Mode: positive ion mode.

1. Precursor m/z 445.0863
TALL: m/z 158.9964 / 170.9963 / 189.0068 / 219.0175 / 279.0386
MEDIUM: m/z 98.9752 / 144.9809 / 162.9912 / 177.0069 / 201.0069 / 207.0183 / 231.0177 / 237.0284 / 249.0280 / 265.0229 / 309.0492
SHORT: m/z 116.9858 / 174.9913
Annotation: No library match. Ranked ion formulas (unconfirmed): C16H23NaO11P+ (score 0.29, explains 95%); C11H27O14P2+ (score 0.15, explains 100%). Neutral losses: C6H12O6 to 265.0229. RT = 0.3 min

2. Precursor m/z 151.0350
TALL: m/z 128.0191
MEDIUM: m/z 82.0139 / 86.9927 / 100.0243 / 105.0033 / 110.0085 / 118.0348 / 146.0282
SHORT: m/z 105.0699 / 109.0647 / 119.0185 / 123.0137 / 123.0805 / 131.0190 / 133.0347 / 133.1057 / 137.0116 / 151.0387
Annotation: Likely magnesium adduct ion: MgC5H7N2O2+. RT = 0.4 min

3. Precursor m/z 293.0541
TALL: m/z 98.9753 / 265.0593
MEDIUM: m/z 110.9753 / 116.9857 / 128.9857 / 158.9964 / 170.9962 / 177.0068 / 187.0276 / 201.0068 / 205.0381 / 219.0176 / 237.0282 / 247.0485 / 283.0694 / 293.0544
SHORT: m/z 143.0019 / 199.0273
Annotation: Likely calcium adduct ion: CaC9H17O8+. RT = 0.4 min

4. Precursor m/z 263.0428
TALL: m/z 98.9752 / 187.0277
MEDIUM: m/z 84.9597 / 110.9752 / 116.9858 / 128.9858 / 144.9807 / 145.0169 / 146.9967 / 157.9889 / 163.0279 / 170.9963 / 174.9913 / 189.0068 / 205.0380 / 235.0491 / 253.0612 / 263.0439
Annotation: Likely calcium adduct ion: CaC8H15O7+. RT = 0.5 min

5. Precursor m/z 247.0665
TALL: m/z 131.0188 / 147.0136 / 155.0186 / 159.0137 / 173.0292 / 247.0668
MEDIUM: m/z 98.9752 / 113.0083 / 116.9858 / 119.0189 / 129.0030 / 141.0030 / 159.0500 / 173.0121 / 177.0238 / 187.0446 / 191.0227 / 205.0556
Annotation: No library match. Formula: undetermined. Neutral losses: C2H2O to 205.0556, C2H4O2 to 187.0446. RT = 0.5 min

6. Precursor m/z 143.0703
TALL: m/z 97.0647 [C6H9O+ (CH2O2 lost)] / 119.0188
MEDIUM: m/z 79.0544 [C6H7+ (CH2O2 + H2O lost)] / 101.0083 / 125.0596 [C7H9O2+ (H2O lost)] / 143.0702 [precursor]
SHORT: m/z 77.0085 / 81.0698 [C6H9+ (CH2O3 lost)] / 83.0492 [C5H7O+ (C2H4O2 lost)] / 85.0647 [C5H9O+ (C2H2O2 lost)] / 107.0854 / 115.0239 / 115.0753 / 120.0200 / 125.0229 / 125.0958 / 133.0341 / 137.0293
Annotation: C7H11O3+; most likely C7H10O3 as [M+H]+. No structure assigned. RT = 0.5 min

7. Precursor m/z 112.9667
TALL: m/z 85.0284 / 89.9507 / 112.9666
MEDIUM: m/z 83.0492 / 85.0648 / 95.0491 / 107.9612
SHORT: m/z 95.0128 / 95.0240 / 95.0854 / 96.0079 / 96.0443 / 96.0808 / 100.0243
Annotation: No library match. Formula: undetermined. RT = 0.5 min

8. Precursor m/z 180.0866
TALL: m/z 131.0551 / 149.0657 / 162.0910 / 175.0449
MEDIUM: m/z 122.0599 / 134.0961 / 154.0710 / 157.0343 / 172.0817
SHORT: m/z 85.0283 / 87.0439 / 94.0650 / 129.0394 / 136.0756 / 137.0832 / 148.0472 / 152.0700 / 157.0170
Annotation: The ion is C6H14NO5+. A better scan would help confirm this. RT = 0.5 min

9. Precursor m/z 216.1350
TALL: m/z 198.1235 [C9H16N3O2+ (H2O lost)]
MEDIUM: m/z 152.0817 [C7H10N3O+ (C2H8O2 lost)] / 170.0922 [C7H12N3O2+ (C2H6O lost)] / 216.1348 [precursor]
SHORT: m/z 100.0504 [C3H6N3O+] / 124.0867 / 142.0975
Annotation: Tentative composition C9H18N3O3+. A better scan would help confirm this. RT = 0.5 min

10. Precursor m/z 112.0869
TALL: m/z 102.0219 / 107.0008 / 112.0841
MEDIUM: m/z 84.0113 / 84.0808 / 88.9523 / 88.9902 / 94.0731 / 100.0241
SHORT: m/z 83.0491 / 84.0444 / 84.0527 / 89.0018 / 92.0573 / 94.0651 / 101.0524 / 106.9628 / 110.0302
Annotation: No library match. Formula: undetermined. Low-mass fragments fit 84.0808 C5H10N+, 83.0491 C5H7O+. RT = 0.5 min

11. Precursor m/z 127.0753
TALL: m/z 81.0699 [C6H9+ (CH2O2 lost)] / 83.0492 [C5H7O+ (C2H4O lost)] / 85.0284 [C4H5O2+ (C3H6 lost)] / 85.0648 [C5H9O+ (C2H2O lost)] / 109.0283 / 127.0749 [precursor]
MEDIUM: m/z 79.0543 [C6H7+ (CH4O2 lost)] / 81.0336 [C5H5O+ (C2H6O lost)] / 99.0440 [C5H7O2+ (C2H4 lost)] / 109.0647 [C7H9O+ (H2O lost)] / 110.0236
SHORT: m/z 83.0128 / 84.0444 / 84.9596 / 97.0282 [C5H5O2+ (C2H6 lost)] / 97.0646 [C6H9O+ (CH2O lost)] / 99.0803 [C6H11O+ (CO lost)] / 116.9718
Annotation: C7H11O2+; most likely C7H10O2 as [M+H]+. No structure assigned. RT = 0.5 min.
Candidates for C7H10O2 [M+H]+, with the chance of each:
2-oxohept-3-enal, CCCC=CC(=O)C=O (0.09)
5-propylfuran-3-one, CCCC1=CC(=O)CO1 (0.06)
2-propylbut-2-enedial, CCCC(C=O)=CC=O (0.04)
4-oxohept-2-enal, CCCC(=O)C=CC=O (0.04)
none of these (0.77)

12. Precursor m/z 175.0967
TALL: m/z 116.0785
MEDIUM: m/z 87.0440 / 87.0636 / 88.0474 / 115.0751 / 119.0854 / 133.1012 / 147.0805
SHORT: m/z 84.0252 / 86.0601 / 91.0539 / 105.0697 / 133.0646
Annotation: C8H15O4+; most likely C8H14O4 as [M+H]+. No structure assigned. RT = 0.6 min

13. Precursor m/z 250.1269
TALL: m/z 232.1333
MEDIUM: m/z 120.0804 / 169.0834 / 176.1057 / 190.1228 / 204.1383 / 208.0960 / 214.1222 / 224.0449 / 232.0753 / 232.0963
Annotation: Tentative composition C10H20NO6+. A better scan would help confirm this. RT = 0.6 min

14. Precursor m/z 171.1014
TALL: m/z 101.0345
MEDIUM: m/z 83.0493 [C5H7O+ (C4H8O2 lost)] / 97.1011 [C7H13+ (C2H2O3 lost)] / 107.0853 [C8H11+ (CH2O2 + H2O lost)] / 111.0439 [C6H7O2+ (C3H8O lost)] / 111.0802 [C7H11O+ (C2H4O2 lost)] / 125.0597 [C7H9O2+ (C2H6O lost)] / 125.0959 / 139.0389 / 153.0657 / 153.0911 [C9H13O2+ (H2O lost)] / 171.0995 [precursor]
SHORT: m/z 79.0543 [C6H7+ (C3H8O3 lost)] / 81.0701 [C6H9+ (C3H6O3 lost)] / 83.0856 [C6H11+ (C3H4O3 lost)] / 97.0647 [C6H9O+ (C3H6O2 lost)] / 109.0647 [C7H9O+ (C2H6O2 lost)] / 143.0339
Annotation: C9H15O3+; most likely C9H14O3 as [M+H]+. No structure assigned. RT = 0.6 min.
Candidates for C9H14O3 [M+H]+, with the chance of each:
4-hydroxybut-2-enyl 2-methylbut-2-enoate, CC=C(C)C(=O)OCC=CCO (0.16)
4-hydroxybut-2-enyl 3-methylbut-2-enoate, CC(C)=CC(=O)OCC=CCO (0.06)
none of these (0.78)

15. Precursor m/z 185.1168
TALL: m/z 85.0285 [C4H5O2+] / 121.0647 [C8H9O+ (C2H8O2 lost)] / 125.0595 [C7H9O2+ (C3H8O lost)] / 149.0594
MEDIUM: m/z 79.0544 [C6H7+] / 93.0699 [C7H9+ (C3H8O3 lost)] / 95.0490 [C6H7O+ (C4H10O2 lost)] / 97.0648 [C6H9O+ (C4H8O2 lost)] / 107.0491 [C7H7O+ (C3H10O2 lost)] / 109.0648 [C7H9O+ (C3H8O2 lost)] / 111.0439 [C6H7O2+ (C4H10O lost)] / 111.0804 [C7H11O+ (C3H6O2 lost)] / 113.0959 [C7H13O+ (C3H4O2 lost)] / 125.0961 / 126.0913 / 139.0754 [C8H11O2+ (C2H6O lost)] / 153.0547 / 167.0700
Annotation: C10H17O3+; most likely C10H16O3 as [M+H]+. No structure assigned. RT = 0.6 min

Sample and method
Species named by the depositors: Homo sapiens
Mass spectrometer: Q Exactive
Extract: ethanol
Setting: house
Material: surface swab
Title: Homechem LCMS data
